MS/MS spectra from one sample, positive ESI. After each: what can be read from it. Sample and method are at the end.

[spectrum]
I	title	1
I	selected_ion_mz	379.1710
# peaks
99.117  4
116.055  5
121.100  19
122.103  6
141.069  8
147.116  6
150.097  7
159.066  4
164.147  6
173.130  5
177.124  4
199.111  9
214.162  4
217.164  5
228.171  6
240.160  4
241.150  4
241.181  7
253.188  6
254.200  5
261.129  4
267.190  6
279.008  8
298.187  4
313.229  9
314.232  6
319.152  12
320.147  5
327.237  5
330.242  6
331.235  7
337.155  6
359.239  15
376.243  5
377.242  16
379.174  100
Tentative composition C18H28NaO7+. This scan alone may not settle the call. tR 4.5 min.

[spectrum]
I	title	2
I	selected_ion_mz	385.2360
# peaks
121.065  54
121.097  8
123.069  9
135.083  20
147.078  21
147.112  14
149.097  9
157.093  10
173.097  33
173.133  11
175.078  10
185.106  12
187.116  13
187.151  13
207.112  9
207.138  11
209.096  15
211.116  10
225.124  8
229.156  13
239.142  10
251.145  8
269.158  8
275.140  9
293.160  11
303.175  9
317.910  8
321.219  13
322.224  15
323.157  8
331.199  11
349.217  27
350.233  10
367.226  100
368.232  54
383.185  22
Tentative composition C24H33O4+. Class: Steroids and steroid derivatives. Estimated probability 0.83. tR 4.5 min.
Annotated peaks: 121.065 C8H9O+ | 173.097 C12H13O+ | 173.133 C13H17+ | 207.138 C13H19O2+ | 209.096 C15H13O+ | 239.142 C17H19O+ | 303.175 C22H23O+ | 321.219 C23H29O+ | 349.217 C24H29O2+ | 367.226 C24H31O3+ | 368.232 C24H32O3+•

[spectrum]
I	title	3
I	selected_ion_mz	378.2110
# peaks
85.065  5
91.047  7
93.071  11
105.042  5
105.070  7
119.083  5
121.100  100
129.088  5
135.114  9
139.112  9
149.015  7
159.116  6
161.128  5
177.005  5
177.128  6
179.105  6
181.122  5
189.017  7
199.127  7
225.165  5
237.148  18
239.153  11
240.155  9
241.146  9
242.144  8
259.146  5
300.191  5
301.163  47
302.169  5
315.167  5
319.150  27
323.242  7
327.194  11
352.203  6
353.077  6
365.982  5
C17H32NO8+; most likely C17H28O8 as [M+NH4]+. No structure assigned. Class: Carboxylic acids and derivatives. This scan alone may not settle the call. Estimated probability 0.90. tR 4.6 min.
Structure candidates for C17H28O8 [M+NH4]+, most likely first: [5-acetyloxy-3,3-bis(2-acetyloxyethyl)pentyl] acetate, CC(=O)OCCC(CCOC(C)=O)(CCOC(C)=O)CCOC(C)=O, p=0.13 | 4,6,8-triacetyloxynonan-2-yl acetate, CC(=O)OC(C)CC(CC(CC(C)OC(C)=O)OC(C)=O)OC(C)=O, p=0.10 | [(2R,3R,4R,5S)-3,4,5-triacetyloxynonan-2-yl] acetate, CCCCC(OC(C)=O)C(OC(C)=O)C(OC(C)=O)C(C)OC(C)=O, p=0.05 | something else, p=0.72
Annotated peaks: 85.065 C5H9O+ | 105.070 C8H9+ | 121.100 C9H13+ | 139.112 C9H15O+ | 159.116 C12H15+ | 177.128 C12H17O+ | 181.122 C11H17O2+ | 237.148 C14H21O3+ | 301.163 C15H25O6+

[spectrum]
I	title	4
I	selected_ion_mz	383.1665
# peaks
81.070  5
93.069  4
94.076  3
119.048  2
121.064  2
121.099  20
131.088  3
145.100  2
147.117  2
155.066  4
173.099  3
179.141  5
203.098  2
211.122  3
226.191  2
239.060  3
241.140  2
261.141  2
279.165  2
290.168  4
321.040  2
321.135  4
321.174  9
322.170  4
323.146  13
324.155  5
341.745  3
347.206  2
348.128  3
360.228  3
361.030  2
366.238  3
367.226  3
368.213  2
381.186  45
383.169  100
Tentative composition C17H28NaO8+. This scan alone may not settle the call. tR 4.6 min.

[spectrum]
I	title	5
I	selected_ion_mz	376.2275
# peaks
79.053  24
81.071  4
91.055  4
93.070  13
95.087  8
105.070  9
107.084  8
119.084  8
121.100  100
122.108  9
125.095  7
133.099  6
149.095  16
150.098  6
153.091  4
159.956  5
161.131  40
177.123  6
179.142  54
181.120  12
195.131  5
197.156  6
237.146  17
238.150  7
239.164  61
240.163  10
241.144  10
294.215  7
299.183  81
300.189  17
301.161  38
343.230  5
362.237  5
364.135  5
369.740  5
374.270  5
Low-mass fragments fit 121.100 C9H13+, 105.070 C8H9+, 93.070 C7H9+. No formula scored well. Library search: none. tR 4.6 min.

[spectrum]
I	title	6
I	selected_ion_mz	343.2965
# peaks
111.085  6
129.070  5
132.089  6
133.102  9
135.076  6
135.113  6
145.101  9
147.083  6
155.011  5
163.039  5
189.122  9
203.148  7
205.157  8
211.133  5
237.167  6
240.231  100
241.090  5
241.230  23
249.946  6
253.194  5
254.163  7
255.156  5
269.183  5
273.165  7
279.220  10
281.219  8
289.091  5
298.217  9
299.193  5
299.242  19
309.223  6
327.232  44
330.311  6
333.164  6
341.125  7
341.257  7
Tentative composition C19H39N2O3+. Class: Carboxylic acids and derivatives. Estimated probability 0.90. tR 4.6 min.
Annotated peaks: 129.070 C10H9+ | 135.076 C4H11N2O3+ | 135.113 C5H15N2O2+ | 145.101 C11H13+ | 189.122 C8H17N2O3+ | 240.231 C15H30NO+ | 279.220 C17H29NO2+•

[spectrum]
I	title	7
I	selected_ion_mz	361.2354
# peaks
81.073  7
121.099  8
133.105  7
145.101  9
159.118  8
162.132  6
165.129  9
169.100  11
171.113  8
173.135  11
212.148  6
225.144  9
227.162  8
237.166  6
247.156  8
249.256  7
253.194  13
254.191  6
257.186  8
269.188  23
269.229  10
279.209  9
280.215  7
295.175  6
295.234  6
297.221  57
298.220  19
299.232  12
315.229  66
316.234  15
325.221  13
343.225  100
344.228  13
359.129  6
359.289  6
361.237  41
C22H33O4+; most likely C22H32O4 as [M+H]+. No structure assigned. This scan alone may not settle the call. Estimated probability 0.76. tR 4.6 min.
Structure candidates for C22H32O4 [M+H]+, most likely first: CC(C(=O)O)C1CCC2C3CCC4CC5CCC4(C)C3(O5)C(=O)CC12C, p=0.12 | CC(C(=O)O)C1CCC2C3CCC4CC(=O)CCC4(C)C3C(=O)CC12C, p=0.04 | CC1(O)C(=O)OC2CC3C4CC=C5CC(O)CCC5(C)C4CCC3(C)C21, p=0.03 | something else, p=0.81
Annotated peaks: 145.101 C11H13+ | 169.100 C13H13+ | 253.194 C19H25+ | 269.188 C19H25O+ | 279.209 C21H27+ | 297.221 C21H29O+ | 343.225 C22H31O3+ | 361.237 C22H33O4+ precursor

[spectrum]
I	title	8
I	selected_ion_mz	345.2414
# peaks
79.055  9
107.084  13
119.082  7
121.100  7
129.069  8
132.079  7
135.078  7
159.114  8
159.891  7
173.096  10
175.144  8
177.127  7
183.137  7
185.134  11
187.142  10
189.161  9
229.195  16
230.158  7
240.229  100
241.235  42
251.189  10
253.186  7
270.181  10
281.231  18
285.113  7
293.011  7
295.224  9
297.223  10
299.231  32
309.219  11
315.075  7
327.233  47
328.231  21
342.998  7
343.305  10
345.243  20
Ion formula C22H33O3+; adduct and structure open. Much of the strong signal is not assigned to this ion. tR 4.6 min.

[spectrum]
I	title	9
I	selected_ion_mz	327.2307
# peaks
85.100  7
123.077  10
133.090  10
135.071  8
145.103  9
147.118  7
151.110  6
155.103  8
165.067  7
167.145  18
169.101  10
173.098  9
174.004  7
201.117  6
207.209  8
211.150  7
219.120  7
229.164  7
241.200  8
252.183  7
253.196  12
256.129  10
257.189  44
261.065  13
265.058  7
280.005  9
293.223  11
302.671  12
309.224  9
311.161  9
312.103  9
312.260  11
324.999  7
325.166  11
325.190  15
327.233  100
Tentative composition C22H31O2+. tR 4.7 min.

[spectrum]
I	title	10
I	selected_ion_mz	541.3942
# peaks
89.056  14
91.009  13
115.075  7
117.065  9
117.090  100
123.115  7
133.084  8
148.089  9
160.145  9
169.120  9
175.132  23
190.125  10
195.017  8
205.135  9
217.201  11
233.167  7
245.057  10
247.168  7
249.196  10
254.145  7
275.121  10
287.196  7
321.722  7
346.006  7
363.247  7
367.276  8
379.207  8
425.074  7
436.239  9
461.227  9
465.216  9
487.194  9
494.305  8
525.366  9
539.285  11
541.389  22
Tentative composition C27H57O10+. Class: Organooxygen compounds. Estimated probability 0.67. tR 4.7 min.
Structure candidates for C27H56O10 [M+H]+, most likely first: PPG (9), CC(O)COC(C)COC(C)COC(C)COC(C)COC(C)COC(C)COC(C)COC(C)CO, p=0.43 | something else, p=0.57
Annotated peaks: 115.075 C6H11O2+ | 117.090 C6H13O2+ | 175.132 C9H19O3+ | 247.168 C16H23O2+ | 541.389 C27H57O10+ precursor

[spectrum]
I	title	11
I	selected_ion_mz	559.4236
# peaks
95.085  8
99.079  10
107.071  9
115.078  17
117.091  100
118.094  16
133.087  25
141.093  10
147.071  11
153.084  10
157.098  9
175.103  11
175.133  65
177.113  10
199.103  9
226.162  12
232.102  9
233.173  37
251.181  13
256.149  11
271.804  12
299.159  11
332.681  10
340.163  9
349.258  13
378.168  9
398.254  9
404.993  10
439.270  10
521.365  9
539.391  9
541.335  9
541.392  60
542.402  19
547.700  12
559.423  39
Low-mass fragments fit 133.087 C6H13O3+, 107.071 C4H11O3+, 95.085 C7H11+. No formula scored well. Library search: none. tR 4.7 min.

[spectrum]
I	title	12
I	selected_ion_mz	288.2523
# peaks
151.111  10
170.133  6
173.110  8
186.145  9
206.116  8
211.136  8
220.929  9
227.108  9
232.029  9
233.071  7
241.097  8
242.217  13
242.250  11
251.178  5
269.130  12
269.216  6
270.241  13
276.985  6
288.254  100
Tentative composition C16H34NO3+. tR 4.7 min.

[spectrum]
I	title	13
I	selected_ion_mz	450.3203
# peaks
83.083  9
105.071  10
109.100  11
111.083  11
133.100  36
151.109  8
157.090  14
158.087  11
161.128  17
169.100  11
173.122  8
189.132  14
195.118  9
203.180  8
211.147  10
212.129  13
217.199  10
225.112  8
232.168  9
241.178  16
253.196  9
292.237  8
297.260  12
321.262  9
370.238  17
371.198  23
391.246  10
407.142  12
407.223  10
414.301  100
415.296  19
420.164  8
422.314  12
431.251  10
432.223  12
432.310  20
Ion formula C26H44NO5+; adduct and structure open. Class: Steroids and steroid derivatives. Estimated probability 0.99. tR 4.7 min.
Structure candidates for C26H43NO5 [M+H]+, most likely first: glycodeoxycholic acid, CC(CCC(=O)NCC(=O)O)C1CCC2C3CCC4CC(O)CCC4(C)C3CC(O)C12C, p=0.29 | something else, p=0.71
Annotated peaks: 109.100 C8H13+ | 133.100 C10H13+ | 169.100 C13H13+ | 211.147 C16H19+ | 212.129 C11H18NO3+ | 225.112 C12H17O4+ | 232.168 C15H22NO+ | 321.262 C17H37O5+ | 370.238 C23H32NO3+ | 391.246 C23H35O5+ | 414.301 C26H40NO3+ | 432.310 C26H42NO4+

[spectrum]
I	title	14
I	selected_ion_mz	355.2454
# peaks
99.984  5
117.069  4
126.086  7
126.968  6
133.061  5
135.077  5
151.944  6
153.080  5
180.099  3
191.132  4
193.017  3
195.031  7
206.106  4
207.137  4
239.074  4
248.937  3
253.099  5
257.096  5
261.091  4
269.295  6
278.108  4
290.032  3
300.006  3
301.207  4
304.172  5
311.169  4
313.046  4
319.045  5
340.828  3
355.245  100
Ion formula C18H36NaO5+; adduct and structure open. This ion alone may not settle the call. tR 4.7 min.

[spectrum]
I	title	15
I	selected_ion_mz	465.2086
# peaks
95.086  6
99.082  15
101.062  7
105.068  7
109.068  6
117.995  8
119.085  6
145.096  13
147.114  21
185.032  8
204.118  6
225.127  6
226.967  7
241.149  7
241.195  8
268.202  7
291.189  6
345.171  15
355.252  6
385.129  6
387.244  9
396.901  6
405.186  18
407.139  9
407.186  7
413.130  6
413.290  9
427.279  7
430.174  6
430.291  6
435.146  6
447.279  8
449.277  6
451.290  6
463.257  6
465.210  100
Tentative composition C22H34NaO9+. This scan alone may not settle the call. tR 4.8 min.

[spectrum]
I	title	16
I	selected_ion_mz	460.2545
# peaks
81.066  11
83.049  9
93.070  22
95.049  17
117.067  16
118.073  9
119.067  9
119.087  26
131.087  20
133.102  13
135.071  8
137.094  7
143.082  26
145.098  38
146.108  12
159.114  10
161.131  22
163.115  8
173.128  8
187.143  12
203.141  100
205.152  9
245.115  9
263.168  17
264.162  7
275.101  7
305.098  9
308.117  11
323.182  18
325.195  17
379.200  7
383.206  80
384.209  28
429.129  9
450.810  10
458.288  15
Tentative composition C22H38NO9+. tR 4.8 min.

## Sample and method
Sample origin: Homo sapiens
Instrument: maXis
Study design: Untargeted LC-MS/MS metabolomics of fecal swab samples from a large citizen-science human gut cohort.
Clinical group: healthy
Extract: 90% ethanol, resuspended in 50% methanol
Material: feces
Data set: AmericanGut3K dataset
